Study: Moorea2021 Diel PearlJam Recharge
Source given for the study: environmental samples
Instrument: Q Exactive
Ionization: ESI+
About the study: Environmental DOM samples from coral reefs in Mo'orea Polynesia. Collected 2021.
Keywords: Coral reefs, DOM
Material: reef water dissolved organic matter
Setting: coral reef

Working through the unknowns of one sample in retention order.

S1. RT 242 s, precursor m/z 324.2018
180.138/100 C11H18NO+
110.060/74
307.202/44
306.135/42
261.134/33 C12H21O6+ loss of C2H9NO
306.098/24
307.128/22
173.081/18 C8H13O4+
260.129/16
197.165/14
What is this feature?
The ion is C14H30NO7+. This scan alone may not settle the call.

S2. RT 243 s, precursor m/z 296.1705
173.081/100
261.134/61 C12H21O6+ loss of H2O + NH3
155.070/38 C8H11O3+
151.097/20 C6H15O4+
89.060/11 C4H9O2+
111.044/8 C6H7O2+
278.139/8
278.102/5
101.060/5 C5H9O2+
129.055/5 C6H9O3+
What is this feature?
The ion is C12H26NO7+.

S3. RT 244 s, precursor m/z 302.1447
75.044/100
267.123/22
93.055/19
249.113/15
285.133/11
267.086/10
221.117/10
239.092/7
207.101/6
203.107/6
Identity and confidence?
Small ions: 93.055 C3H9O3+, 75.044 C3H7O2+. Tentative formulas, best first: C10H24NO9+, score 0.11.

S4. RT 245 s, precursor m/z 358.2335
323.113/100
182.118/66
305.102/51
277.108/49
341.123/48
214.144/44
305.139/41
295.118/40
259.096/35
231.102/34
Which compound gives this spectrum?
The ion is C17H32N3O5+. This scan alone may not settle the call. Some main peaks are unassigned, so the spectrum may be mixed.

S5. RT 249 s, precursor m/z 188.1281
170.117/100 C9H16NO2+ loss of H2O
125.096/37 C8H13O+ loss of CH5NO2
107.085/35 C8H11+ loss of CH7NO3
135.080/27 C9H11O+ loss of 2 H2O + NH3
97.101/26 C7H13+ loss of C2H5NO3
142.123/21 C8H16NO+ loss of CH2O2
153.091/20 C9H13O2+ loss of H2O + NH3
152.107/17 C9H14NO+ loss of 2 H2O
124.112/15 C8H14N+ loss of CH2O2 + H2O
83.086/10 C6H11+
Best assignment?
[M+H]+ of C9H17NO3; best candidate, uncertain: 9-amino-9-oxononanoic acid, NC(=O)CCCCCCCC(=O)O. Likely class: Fatty Acyls.
Possible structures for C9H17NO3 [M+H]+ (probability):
  0.53 9-amino-9-oxononanoic acid, NC(=O)CCCCCCCC(=O)O
  0.07 8-amino-7-oxononanoic acid, CC(N)C(=O)CCCCCC(=O)O
  0.05 8-amino-2-methyl-8-oxooctanoic acid, CC(CCCCCC(N)=O)C(=O)O
  0.35 something else

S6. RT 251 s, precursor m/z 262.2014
167.107/100 C10H15O2+ loss of C3H13NO2
85.065/55 C5H9O+
185.118/30 C10H17O3+ loss of C3H11NO
109.065/21 C7H9O+
125.096/17 C8H13O+
149.096/16 C10H13O+
107.086/13 C8H11+
227.128/10
227.092/9
95.086/9 C7H11+
Best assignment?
Likely formula C13H24O4 ([M+NH4]+, ion C13H28NO4+).

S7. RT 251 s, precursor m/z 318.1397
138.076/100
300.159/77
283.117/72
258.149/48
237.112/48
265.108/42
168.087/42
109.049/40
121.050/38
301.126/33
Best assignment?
Mass differences fit C6H12O6 to 138.076. Small ions: 121.050 C4H9O4+, 109.049 C3H9O4+.

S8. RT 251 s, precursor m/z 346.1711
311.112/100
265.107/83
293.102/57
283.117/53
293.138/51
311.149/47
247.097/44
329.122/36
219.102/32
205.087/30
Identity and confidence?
Unknown.
